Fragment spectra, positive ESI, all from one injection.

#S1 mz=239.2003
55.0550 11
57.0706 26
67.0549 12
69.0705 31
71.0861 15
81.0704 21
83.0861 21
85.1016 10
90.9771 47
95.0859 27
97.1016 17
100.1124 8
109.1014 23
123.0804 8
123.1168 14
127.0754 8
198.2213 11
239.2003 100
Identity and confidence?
The ion is C15H27O2+. Eluted at 6.0 min.
Peak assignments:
  239.2003 C15H27O2+ precursor
  127.0754 C7H11O2+
  123.1168 C9H15+
  123.0804 C8H11O+
  109.1014 C8H13+
  97.1016 C7H13+
  95.0859 C7H11+
  85.1016 C6H13+
  83.0861 C6H11+
  81.0704 C6H9+
  71.0861 C5H11+
  69.0705 C5H9+
  67.0549 C5H7+
  57.0706 C4H9+
  55.0550 C4H7+

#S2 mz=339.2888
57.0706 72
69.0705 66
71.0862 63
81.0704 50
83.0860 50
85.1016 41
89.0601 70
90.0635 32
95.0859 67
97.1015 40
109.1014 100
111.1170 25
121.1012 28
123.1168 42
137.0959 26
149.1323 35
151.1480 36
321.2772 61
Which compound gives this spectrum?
Likely formula C21H38O3 ([M+H]+, ion C21H39O3+). Eluted at 6.0 min.
Peak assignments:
  151.1480 C11H19+
  149.1323 C11H17+
  137.0959 C9H13O+
  123.1168 C9H15+
  121.1012 C9H13+
  111.1170 C8H15+
  109.1014 C8H13+
  97.1015 C7H13+
  95.0859 C7H11+
  85.1016 C6H13+
  83.0860 C6H11+
  81.0704 C6H9+
  71.0862 C5H11+
  69.0705 C5H9+
  57.0706 C4H9+

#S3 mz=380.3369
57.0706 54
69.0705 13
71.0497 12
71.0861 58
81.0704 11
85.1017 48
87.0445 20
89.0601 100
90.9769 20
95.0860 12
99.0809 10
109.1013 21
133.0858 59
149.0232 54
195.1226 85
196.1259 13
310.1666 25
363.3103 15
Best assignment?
Likely 3,6,9,12-Tetraoxatetracosan-1-ol, CCCCCCCCCCCCOCCOCCOCCOCCO or a close isomer (C20H42O5, [M+NH4]+). Eluted at 6.1 min.
Candidates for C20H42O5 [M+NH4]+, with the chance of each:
  3,6,9,12-Tetraoxatetracosan-1-ol, CCCCCCCCCCCCOCCOCCOCCOCCO, p=73%
  not listed, p=27%
Peak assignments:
  363.3103 C20H43O5+
  195.1226 C8H19O5+
  109.1013 C8H13+
  99.0809 C6H11O+
  95.0860 C7H11+
  87.0445 C4H7O2+
  85.1017 C6H13+
  81.0704 C6H9+
  71.0861 C5H11+
  71.0497 C4H7O+
  69.0705 C5H9+
  57.0706 C4H9+

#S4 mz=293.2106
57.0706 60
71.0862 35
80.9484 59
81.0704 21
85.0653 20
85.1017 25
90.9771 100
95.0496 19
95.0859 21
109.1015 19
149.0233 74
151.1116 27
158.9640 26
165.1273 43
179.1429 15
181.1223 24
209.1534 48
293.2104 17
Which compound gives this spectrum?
Ion formula probably C18H29O3+. Eluted at 6.1 min.
Peak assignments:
  293.2104 C18H29O3+ precursor
  209.1534 C13H21O2+
  181.1223 C11H17O2+
  179.1429 C12H19O+
  165.1273 C11H17O+
  151.1116 C10H15O+
  109.1015 C8H13+
  95.0859 C7H11+
  95.0496 C6H7O+
  85.1017 C6H13+
  85.0653 C5H9O+
  81.0704 C6H9+
  71.0862 C5H11+
  57.0706 C4H9+

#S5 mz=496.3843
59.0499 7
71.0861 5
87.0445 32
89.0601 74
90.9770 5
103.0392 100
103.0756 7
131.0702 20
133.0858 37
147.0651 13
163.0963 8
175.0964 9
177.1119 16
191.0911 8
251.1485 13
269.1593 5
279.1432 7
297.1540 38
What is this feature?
Tentatively CCCCCCCCCCCCCOCCOCCOCCOCCOCCOCC(=O)O or a related isomer (C25H50O8, [M+NH4]+). Eluted at 6.2 min.
Candidates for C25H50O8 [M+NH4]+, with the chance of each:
  CCCCCCCCCCCCCOCCOCCOCCOCCOCCOCC(=O)O, p=57%
  not listed, p=43%
Peak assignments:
  297.1540 C12H25O8+
  269.1593 C11H25O7+
  251.1485 C11H23O6+
  191.0911 C8H15O5+
  177.1119 C8H17O4+
  175.0964 C8H15O4+
  163.0963 C7H15O4+
  147.0651 C6H11O4+
  133.0858 C6H13O3+
  131.0702 C6H11O3+
  103.0756 C5H11O2+
  103.0392 C4H7O3+
  89.0601 C4H9O2+
  87.0445 C4H7O2+
  71.0861 C5H11+
  59.0499 C3H7O+

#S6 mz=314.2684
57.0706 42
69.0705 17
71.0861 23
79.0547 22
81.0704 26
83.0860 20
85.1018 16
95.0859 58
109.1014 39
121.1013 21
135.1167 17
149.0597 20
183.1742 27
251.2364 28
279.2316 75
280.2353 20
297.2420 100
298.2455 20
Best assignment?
Likely formula C18H32O3 ([M+NH4]+, ion C18H36NO3+). Eluted at 6.2 min.
Peak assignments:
  279.2316 C18H31O2+
  183.1742 C12H23O+
  135.1167 C10H15+
  121.1013 C9H13+
  109.1014 C8H13+
  95.0859 C7H11+
  85.1018 C6H13+
  83.0860 C6H11+
  81.0704 C6H9+
  79.0547 C6H7+
  71.0861 C5H11+
  69.0705 C5H9+
  57.0706 C4H9+

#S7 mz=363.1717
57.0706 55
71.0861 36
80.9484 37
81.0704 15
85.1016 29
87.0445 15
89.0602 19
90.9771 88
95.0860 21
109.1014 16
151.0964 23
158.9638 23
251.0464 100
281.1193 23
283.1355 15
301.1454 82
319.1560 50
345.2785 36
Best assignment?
2-Ethylhexyl diphenyl phosphate, CCCCC(CC)COP(=O)(Oc1ccccc1)Oc1ccccc1 or a close isomer (C20H27O4P, [M+H]+). Eluted at 6.3 min.

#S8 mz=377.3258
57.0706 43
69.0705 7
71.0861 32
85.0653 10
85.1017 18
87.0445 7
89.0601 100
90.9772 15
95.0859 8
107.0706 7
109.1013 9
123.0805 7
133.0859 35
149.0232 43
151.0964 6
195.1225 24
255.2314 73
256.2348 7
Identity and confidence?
Likely formula C21H44O5 ([M+H]+, ion C21H45O5+). Likely class: Organooxygen compounds. Eluted at 6.3 min.
Candidates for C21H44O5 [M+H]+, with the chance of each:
  2-[2-[2-(2-tridecoxyethoxy)ethoxy]ethoxy]ethanol, CCCCCCCCCCCCCOCCOCCOCCOCCO, p=32%
  not listed, p=68%
Peak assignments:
  195.1225 C8H19O5+
  151.0964 C6H15O4+
  123.0805 C8H11O+
  109.1013 C8H13+
  107.0706 C4H11O3+
  95.0859 C7H11+
  87.0445 C4H7O2+
  85.1017 C6H13+
  85.0653 C5H9O+
  71.0861 C5H11+
  69.0705 C5H9+
  57.0706 C4H9+

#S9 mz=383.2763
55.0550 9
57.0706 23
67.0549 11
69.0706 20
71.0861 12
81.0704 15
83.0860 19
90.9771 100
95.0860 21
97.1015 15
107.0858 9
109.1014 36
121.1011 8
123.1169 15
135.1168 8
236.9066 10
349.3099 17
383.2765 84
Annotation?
Low-mass fragments fit 135.1168 C10H15+, 123.1169 C9H15+, 121.1011 C9H13+, 109.1014 C8H13+, 107.0858 C8H11+, 97.1015 C7H13+, 95.0860 C7H11+, 83.0860 C6H11+, 81.0704 C6H9+, 71.0861 C5H11+. No confident formula. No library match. Eluted at 6.5 min.

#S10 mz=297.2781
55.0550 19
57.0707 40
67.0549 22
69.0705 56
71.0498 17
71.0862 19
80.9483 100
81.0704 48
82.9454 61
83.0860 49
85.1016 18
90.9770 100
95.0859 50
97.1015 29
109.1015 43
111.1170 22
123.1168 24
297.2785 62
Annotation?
Likely formula C19H36O2 ([M+H]+, ion C19H37O2+). Eluted at 6.6 min.
Peak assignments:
  297.2785 C19H37O2+ precursor
  123.1168 C9H15+
  111.1170 C8H15+
  109.1015 C8H13+
  97.1015 C7H13+
  95.0859 C7H11+
  85.1016 C6H13+
  83.0860 C6H11+
  81.0704 C6H9+
  71.0862 C5H11+
  71.0498 C4H7O+
  69.0705 C5H9+
  67.0549 C5H7+
  57.0707 C4H9+
  55.0550 C4H7+

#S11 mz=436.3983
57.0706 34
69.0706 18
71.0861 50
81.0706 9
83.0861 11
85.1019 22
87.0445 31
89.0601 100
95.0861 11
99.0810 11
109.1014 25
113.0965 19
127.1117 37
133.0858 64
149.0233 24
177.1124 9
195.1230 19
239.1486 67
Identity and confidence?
Low-mass fragments fit 149.0233 C8H5O3+, 133.0858 C6H13O3+, 127.1117 C8H15O+, 113.0965 C7H13O+, 109.1014 C8H13+, 99.0810 C6H11O+, 95.0861 C7H11+, 89.0601 C4H9O2+, 87.0445 C4H7O2+, 83.0861 C6H11+, 71.0861 C5H11+. Often a marker: 149.0233 (phthalate), 133.0858 (polyethylene glycol unit), 89.0601 (polyethylene glycol unit); isomers are possible. No confident formula. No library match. Eluted at 6.6 min.

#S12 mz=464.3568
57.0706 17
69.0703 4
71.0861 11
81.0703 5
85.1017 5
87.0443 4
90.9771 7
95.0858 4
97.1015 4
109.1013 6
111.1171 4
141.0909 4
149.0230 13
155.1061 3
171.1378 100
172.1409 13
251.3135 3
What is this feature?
Likely Tetraethylene glycol di(2-ethylhexanoate), CCCCC(CC)C(=O)OCCOCCOCCOCCOC(=O)C(CC)CCCC (C24H46O7, [M+NH4]+). Eluted at 6.6 min.
Candidates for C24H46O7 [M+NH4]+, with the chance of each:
  Tetraethylene glycol di(2-ethylhexanoate), CCCCC(CC)C(=O)OCCOCCOCCOCCOC(=O)C(CC)CCCC, p=71%
  not listed, p=29%
Peak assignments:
  171.1378 C10H19O2+ from *CCOC(=O)C(CC)CCCC
  149.0230 C8H5O3+
  111.1171 C8H15+
  109.1013 C8H13+
  97.1015 C7H13+
  87.0443 C4H7O2+
  85.1017 C6H13+
  81.0703 C6H9+
  71.0861 C5H11+
  57.0706 C4H9+ from *CCCC

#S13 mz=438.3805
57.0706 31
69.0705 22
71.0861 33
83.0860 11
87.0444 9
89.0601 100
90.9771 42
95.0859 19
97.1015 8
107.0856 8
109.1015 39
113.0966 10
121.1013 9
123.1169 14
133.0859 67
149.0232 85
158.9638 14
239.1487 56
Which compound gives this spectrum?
Low-mass fragments fit 149.0232 C8H5O3+, 133.0859 C6H13O3+, 123.1169 C9H15+, 121.1013 C9H13+, 113.0966 C7H13O+, 109.1015 C8H13+, 107.0856 C8H11+, 97.1015 C7H13+, 95.0859 C7H11+, 89.0601 C4H9O2+, 87.0444 C4H7O2+, 83.0860 C6H11+, 71.0861 C5H11+. Often a marker: 149.0232 (phthalate), 133.0859 (polyethylene glycol unit), 89.0601 (polyethylene glycol unit); isomers are possible. No confident formula. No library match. Eluted at 6.8 min.

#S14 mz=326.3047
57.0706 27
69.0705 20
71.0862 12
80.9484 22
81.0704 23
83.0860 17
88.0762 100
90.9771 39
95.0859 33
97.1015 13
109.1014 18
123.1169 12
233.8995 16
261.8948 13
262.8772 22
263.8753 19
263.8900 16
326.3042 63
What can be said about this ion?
Likely formula C20H39NO2 ([M+H]+, ion C20H40NO2+). Eluted at 7.0 min.
Peak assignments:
  326.3042 C20H40NO2+ precursor
  123.1169 C9H15+
  109.1014 C8H13+
  97.1015 C7H13+
  95.0859 C7H11+
  88.0762 C4H10NO+
  83.0860 C6H11+
  81.0704 C6H9+
  71.0862 C5H11+
  69.0705 C5H9+
  57.0706 C4H9+

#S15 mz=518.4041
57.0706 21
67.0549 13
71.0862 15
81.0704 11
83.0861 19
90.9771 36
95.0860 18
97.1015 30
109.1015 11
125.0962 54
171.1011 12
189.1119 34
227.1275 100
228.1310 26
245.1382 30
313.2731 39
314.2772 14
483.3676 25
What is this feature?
Ion formula probably C28H56NO7+. Eluted at 7.0 min.
Peak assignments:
  483.3676 C28H51O6+
  245.1382 C12H21O5+
  227.1275 C12H19O4+
  189.1119 C9H17O4+
  171.1011 C9H15O3+
  125.0962 C8H13O+
  109.1015 C8H13+
  97.1015 C7H13+
  95.0860 C7H11+
  83.0861 C6H11+
  81.0704 C6H9+
  71.0862 C5H11+
  67.0549 C5H7+
  57.0706 C4H9+

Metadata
Mass spectrometer: Q Exactive
Study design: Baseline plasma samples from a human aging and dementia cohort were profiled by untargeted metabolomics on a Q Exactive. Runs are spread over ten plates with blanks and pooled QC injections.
Run details: run type: blank
Dataset: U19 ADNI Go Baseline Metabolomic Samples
